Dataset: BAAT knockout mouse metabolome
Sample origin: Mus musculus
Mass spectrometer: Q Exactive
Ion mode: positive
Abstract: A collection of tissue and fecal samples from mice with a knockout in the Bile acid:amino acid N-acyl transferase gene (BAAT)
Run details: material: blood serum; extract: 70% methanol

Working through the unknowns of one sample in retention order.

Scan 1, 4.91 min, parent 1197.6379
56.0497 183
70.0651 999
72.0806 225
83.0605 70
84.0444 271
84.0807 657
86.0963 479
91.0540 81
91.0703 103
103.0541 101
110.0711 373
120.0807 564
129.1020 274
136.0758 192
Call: Fragments with one fitting formula: 136.0758 C8H10NO+, 129.1020 C6H13N2O+, 120.0807 C8H10N+, 110.0711 C5H8N3+, 103.0541 C8H7+, 91.0540 C7H7+, 86.0963 C5H12N+, 84.0807 C5H10N+, 84.0444 C4H6NO+, 83.0605 C4H7N2+, 72.0806 C4H10N+, 70.0651 C4H8N+, 56.0497 C3H6N+. Often a marker: 136.0758 (tyrosine immonium), 120.0807 (phenylalanine immonium), 110.0711 (histidine immonium); isomers are possible. Formula: undetermined. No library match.

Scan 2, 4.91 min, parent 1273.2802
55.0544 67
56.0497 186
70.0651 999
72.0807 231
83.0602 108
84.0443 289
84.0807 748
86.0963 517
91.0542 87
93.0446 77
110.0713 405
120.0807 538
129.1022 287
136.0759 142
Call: Fragments with one fitting formula: 136.0759 C8H10NO+, 129.1022 C6H13N2O+, 120.0807 C8H10N+, 110.0713 C5H8N3+, 93.0446 C5H5N2+, 91.0542 C7H7+, 86.0963 C5H12N+, 84.0807 C5H10N+, 84.0443 C4H6NO+, 83.0602 C4H7N2+, 72.0807 C4H10N+, 70.0651 C4H8N+, 56.0497 C3H6N+, 55.0544 C4H7+. Often a marker: 120.0807 (phenylalanine immonium), 110.0713 (histidine immonium), 86.0963 (leucine or isoleucine immonium); isomers are possible. Formula: undetermined. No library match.

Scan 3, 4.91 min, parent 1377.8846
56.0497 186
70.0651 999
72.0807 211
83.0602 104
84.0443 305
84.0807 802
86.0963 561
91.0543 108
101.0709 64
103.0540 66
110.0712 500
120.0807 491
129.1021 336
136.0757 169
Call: Fragments with one fitting formula: 136.0757 C8H10NO+, 129.1021 C6H13N2O+, 120.0807 C8H10N+, 110.0712 C5H8N3+, 103.0540 C8H7+, 101.0709 C4H9N2O+, 91.0543 C7H7+, 86.0963 C5H12N+, 84.0807 C5H10N+, 84.0443 C4H6NO+, 83.0602 C4H7N2+, 72.0807 C4H10N+, 70.0651 C4H8N+, 56.0497 C3H6N+. Often a marker: 136.0757 (tyrosine immonium), 120.0807 (phenylalanine immonium), 110.0712 (histidine immonium); isomers are possible. Formula: undetermined. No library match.

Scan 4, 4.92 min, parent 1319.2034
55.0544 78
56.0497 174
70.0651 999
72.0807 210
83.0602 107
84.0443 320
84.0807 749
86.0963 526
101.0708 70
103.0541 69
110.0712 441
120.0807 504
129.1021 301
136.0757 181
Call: Fragments with one fitting formula: 136.0757 C8H10NO+, 129.1021 C6H13N2O+, 120.0807 C8H10N+, 110.0712 C5H8N3+, 103.0541 C8H7+, 101.0708 C4H9N2O+, 86.0963 C5H12N+, 84.0807 C5H10N+, 84.0443 C4H6NO+, 83.0602 C4H7N2+, 72.0807 C4H10N+, 70.0651 C4H8N+, 56.0497 C3H6N+, 55.0544 C4H7+. Often a marker: 136.0757 (tyrosine immonium), 120.0807 (phenylalanine immonium), 110.0712 (histidine immonium); isomers are possible. Formula: undetermined. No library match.

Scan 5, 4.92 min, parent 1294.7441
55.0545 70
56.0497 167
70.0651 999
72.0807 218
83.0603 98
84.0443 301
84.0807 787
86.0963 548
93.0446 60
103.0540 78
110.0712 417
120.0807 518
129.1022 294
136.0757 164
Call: Fragments with one fitting formula: 136.0757 C8H10NO+, 129.1022 C6H13N2O+, 120.0807 C8H10N+, 110.0712 C5H8N3+, 103.0540 C8H7+, 93.0446 C5H5N2+, 86.0963 C5H12N+, 84.0807 C5H10N+, 84.0443 C4H6NO+, 83.0603 C4H7N2+, 72.0807 C4H10N+, 70.0651 C4H8N+, 56.0497 C3H6N+, 55.0545 C4H7+. Often a marker: 136.0757 (tyrosine immonium), 120.0807 (phenylalanine immonium), 110.0712 (histidine immonium); isomers are possible. Formula: undetermined. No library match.

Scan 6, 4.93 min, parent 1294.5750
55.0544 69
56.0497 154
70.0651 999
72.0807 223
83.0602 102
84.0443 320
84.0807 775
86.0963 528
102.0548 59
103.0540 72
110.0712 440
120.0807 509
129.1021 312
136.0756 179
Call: Fragments with one fitting formula: 136.0756 C8H10NO+, 129.1021 C6H13N2O+, 120.0807 C8H10N+, 110.0712 C5H8N3+, 103.0540 C8H7+, 102.0548 C4H8NO2+, 86.0963 C5H12N+, 84.0807 C5H10N+, 84.0443 C4H6NO+, 83.0602 C4H7N2+, 72.0807 C4H10N+, 70.0651 C4H8N+, 56.0497 C3H6N+, 55.0544 C4H7+. Often a marker: 136.0756 (tyrosine immonium), 120.0807 (phenylalanine immonium), 110.0712 (histidine immonium); isomers are possible. Formula: undetermined. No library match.

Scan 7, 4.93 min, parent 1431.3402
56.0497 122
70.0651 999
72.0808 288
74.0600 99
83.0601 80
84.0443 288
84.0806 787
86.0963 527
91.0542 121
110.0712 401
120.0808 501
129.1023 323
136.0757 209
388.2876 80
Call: Fragments with one fitting formula: 136.0757 C8H10NO+, 129.1023 C6H13N2O+, 120.0808 C8H10N+, 110.0712 C5H8N3+, 91.0542 C7H7+, 86.0963 C5H12N+, 84.0806 C5H10N+, 84.0443 C4H6NO+, 83.0601 C4H7N2+, 74.0600 C3H8NO+, 72.0808 C4H10N+, 70.0651 C4H8N+, 56.0497 C3H6N+. Often a marker: 136.0757 (tyrosine immonium), 120.0808 (phenylalanine immonium), 110.0712 (histidine immonium); isomers are possible. Formula: undetermined. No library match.

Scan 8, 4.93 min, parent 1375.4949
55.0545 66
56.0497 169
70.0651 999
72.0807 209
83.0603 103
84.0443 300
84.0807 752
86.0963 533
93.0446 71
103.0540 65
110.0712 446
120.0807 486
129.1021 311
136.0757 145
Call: Fragments with one fitting formula: 136.0757 C8H10NO+, 129.1021 C6H13N2O+, 120.0807 C8H10N+, 110.0712 C5H8N3+, 103.0540 C8H7+, 93.0446 C5H5N2+, 86.0963 C5H12N+, 84.0807 C5H10N+, 84.0443 C4H6NO+, 83.0603 C4H7N2+, 72.0807 C4H10N+, 70.0651 C4H8N+, 56.0497 C3H6N+, 55.0545 C4H7+. Often a marker: 120.0807 (phenylalanine immonium), 110.0712 (histidine immonium), 86.0963 (leucine or isoleucine immonium); isomers are possible. Formula: undetermined. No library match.
